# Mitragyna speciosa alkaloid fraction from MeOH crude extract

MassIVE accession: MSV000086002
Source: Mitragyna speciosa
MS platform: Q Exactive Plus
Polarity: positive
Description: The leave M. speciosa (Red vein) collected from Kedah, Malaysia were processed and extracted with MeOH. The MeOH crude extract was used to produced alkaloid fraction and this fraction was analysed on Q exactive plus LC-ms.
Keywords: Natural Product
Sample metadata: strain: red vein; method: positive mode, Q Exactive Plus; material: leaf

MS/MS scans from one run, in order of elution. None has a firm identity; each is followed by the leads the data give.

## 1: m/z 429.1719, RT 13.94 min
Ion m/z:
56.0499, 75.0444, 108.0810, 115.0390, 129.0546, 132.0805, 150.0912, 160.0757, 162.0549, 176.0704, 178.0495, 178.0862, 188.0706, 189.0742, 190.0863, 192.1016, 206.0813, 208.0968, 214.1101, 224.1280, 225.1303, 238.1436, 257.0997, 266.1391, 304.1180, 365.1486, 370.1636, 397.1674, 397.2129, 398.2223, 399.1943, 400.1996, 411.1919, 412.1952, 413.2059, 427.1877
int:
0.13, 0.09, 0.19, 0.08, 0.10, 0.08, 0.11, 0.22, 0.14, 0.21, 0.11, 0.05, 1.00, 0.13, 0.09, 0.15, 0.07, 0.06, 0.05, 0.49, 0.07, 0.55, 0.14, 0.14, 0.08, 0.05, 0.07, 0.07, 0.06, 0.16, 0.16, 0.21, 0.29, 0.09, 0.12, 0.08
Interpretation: The ion is C18H30NaO10+. This ion alone may not settle the call. Some main peaks are unassigned, so the spectrum may be mixed.

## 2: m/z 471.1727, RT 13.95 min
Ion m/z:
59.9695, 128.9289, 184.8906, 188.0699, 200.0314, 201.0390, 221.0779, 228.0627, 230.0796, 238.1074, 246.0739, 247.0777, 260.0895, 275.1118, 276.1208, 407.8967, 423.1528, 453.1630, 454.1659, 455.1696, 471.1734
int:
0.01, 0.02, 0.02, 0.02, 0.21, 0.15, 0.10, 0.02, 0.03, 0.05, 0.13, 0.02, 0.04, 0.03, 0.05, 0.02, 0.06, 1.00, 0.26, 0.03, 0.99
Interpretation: Mass differences fit H2O to 453.1630. Tentative formulas, best first: C22H28N2NaO8+ (78% of fragment height). Top candidate: [M+Na]+ of C22H28N2O8. If C22H28N2NaO8+: peaks explained: 453.1630 C22H26N2NaO7+, 423.1528 C21H24N2NaO6+, 276.1208 C13H19NNaO4+, 260.0895 C12H15NNaO4+, 246.0739 C11H13NNaO4+, 238.1074 C12H16NO4+, 201.0390 C8H9O6+, 200.0314 C9H7NNaO3+.

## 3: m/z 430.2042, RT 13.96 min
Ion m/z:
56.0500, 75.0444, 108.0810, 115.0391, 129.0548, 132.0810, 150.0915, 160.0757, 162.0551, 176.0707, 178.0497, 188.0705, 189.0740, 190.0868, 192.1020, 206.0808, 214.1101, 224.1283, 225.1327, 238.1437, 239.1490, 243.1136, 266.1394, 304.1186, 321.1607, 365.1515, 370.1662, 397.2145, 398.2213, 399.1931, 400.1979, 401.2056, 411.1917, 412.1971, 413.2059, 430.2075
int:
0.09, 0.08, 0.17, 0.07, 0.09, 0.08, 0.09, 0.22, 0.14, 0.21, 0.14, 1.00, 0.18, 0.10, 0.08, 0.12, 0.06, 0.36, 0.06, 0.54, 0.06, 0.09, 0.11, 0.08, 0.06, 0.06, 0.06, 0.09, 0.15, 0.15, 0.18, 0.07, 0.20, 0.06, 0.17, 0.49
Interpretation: Likely formula C23H28N2O6 ([M+H]+, ion C23H29N2O6+). What was isolated is the M+1 isotope of that ion. (p = 0.88)

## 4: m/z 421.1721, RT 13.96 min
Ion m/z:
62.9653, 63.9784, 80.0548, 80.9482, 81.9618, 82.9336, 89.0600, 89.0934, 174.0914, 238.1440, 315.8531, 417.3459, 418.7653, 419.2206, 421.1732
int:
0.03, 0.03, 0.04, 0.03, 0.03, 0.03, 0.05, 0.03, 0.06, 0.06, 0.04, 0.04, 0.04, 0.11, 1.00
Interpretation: The ion is C22H26N2NaO5+. This ion alone may not settle the call.

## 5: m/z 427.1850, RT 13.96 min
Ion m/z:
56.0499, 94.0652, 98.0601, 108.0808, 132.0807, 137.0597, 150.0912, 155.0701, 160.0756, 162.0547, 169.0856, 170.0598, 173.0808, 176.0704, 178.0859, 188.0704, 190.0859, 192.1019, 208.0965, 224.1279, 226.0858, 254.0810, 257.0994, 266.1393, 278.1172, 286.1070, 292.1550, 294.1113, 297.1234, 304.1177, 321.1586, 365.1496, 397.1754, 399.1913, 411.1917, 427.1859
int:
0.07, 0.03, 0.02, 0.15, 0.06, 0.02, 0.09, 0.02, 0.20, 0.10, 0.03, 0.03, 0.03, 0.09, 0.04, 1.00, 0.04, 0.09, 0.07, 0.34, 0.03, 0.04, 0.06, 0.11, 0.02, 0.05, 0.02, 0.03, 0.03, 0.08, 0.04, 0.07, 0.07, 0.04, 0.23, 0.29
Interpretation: Likely formula C23H26N2O6 ([M+H]+, ion C23H27N2O6+). (p = 0.84).
Peak formulas, by exact mass: 56.0499: C3H6N+ | 108.0808: C7H10N+ | 132.0807: C9H10N+ | 150.0912: C9H12NO+ | 160.0756: C10H10NO+ | 162.0547: C9H8NO2+ | 176.0704: C10H10NO2+ | 188.0704: C11H10NO2+ | 190.0859: C11H12NO2+ | 192.1019: C11H14NO2+ | 208.0965: C11H14NO3+ | 224.1279: C12H18NO3+ | 254.0810: C15H12NO3+ loss of C8H15NO3 | 266.1393: C14H20NO4+ loss of C9H7NO2 | 286.1070: C16H16NO4+ loss of C7H11NO2 | 304.1177: C16H18NO5+ loss of C7H9NO | 321.1586: C20H21N2O2+ loss of C3H6O4 | 365.1496: C21H21N2O4+ loss of C2H6O2 | 397.1754: C22H25N2O5+ loss of CH2O | 427.1859: C23H27N2O6+ (precursor)

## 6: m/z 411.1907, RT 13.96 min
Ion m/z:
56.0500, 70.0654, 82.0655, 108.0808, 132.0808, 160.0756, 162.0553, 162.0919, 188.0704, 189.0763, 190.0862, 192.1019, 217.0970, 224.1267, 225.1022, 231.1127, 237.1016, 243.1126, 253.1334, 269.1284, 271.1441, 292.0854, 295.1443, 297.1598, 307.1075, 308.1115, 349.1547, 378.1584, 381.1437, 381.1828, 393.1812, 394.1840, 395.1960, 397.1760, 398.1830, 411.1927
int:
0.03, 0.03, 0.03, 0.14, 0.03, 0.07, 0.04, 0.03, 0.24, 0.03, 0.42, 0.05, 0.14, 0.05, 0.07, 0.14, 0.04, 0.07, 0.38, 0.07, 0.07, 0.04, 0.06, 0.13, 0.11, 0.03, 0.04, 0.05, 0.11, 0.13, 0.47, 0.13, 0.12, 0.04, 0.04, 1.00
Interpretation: Likely formula C23H26N2O5 ([M+H]+, ion C23H27N2O5+). (p = 0.85).
Peak formulas, by exact mass: 56.0500: C3H6N+ | 70.0654: C4H8N+ | 82.0655: C5H8N+ | 108.0808: C7H10N+ | 132.0808: C9H10N+ | 160.0756: C10H10NO+ | 162.0553: C9H8NO2+ | 162.0919: C10H12NO+ | 188.0704: C11H10NO2+ | 190.0862: C11H12NO2+ | 192.1019: C11H14NO2+ | 217.0970: C12H13N2O2+ loss of C11H14O3 | 225.1022: C14H13N2O+ loss of C9H14O4 | 231.1127: C13H15N2O2+ loss of C10H12O3 | 237.1016: C15H13N2O+ loss of C8H14O4 | 243.1126: C14H15N2O2+ loss of C9H12O3 | 253.1334: C16H17N2O+ loss of C7H10O4 | 269.1284: C16H17N2O2+ loss of C7H10O3 | 271.1441: C16H19N2O2+ loss of C7H8O3 | 295.1443: C18H19N2O2+ loss of C5H8O3 | 297.1598: C18H21N2O2+ loss of C5H6O3 | 307.1075: C18H15N2O3+ loss of C5H12O2 | 349.1547: C21H21N2O3+ loss of C2H6O2 | 378.1584: C22H22N2O4+• | 381.1437: C21H21N2O5+ loss of C2H6 | 381.1828: C22H25N2O4+ loss of CH2O | 393.1812: C23H25N2O4+ loss of H2O | 397.1760: C22H25N2O5+ loss of CH2 | 411.1927: C23H27N2O5+ (precursor)

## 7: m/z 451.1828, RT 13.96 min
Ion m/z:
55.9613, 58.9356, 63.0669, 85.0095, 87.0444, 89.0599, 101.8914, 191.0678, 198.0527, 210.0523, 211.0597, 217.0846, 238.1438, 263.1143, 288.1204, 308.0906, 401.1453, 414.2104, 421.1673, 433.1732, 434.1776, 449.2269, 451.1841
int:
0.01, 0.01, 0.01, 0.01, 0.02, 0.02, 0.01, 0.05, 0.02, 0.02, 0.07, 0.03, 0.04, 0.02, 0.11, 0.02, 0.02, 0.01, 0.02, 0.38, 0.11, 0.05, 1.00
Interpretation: Likely formula C23H28N2O6 ([M+Na]+, ion C23H28N2NaO6+). This ion alone may not settle the call. (p = 0.86).
Peak formulas, by exact mass: 87.0444: C4H7O2+ | 191.0678: C9H12NaO3+ | 198.0527: C10H9NNaO2+ | 210.0523: C11H9NNaO2+ | 211.0597: C10H11O5+ | 217.0846: C11H14NaO3+ | 238.1438: C13H20NO3+ | 263.1143: C15H16N2NaO+ loss of C8H12O5 | 288.1204: C14H19NNaO4+ loss of C9H9NO2 | 433.1732: C23H26N2NaO5+ loss of H2O | 451.1841: C23H28N2NaO6+ (precursor)

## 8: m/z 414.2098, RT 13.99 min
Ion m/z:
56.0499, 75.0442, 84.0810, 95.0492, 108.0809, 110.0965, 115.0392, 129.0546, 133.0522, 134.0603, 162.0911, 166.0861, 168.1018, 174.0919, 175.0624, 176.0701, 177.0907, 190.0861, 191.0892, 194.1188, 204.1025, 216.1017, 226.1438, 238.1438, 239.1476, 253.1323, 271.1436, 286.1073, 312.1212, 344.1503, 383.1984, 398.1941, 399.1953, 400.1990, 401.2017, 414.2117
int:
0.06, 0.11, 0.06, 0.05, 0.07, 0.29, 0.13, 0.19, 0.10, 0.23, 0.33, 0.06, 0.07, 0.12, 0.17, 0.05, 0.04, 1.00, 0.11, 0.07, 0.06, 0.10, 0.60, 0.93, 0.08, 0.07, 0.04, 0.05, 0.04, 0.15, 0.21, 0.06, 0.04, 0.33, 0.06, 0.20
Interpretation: Ion formula probably C23H29N2O5+. What was isolated is the M+1 isotope of that ion. (p = 0.72)
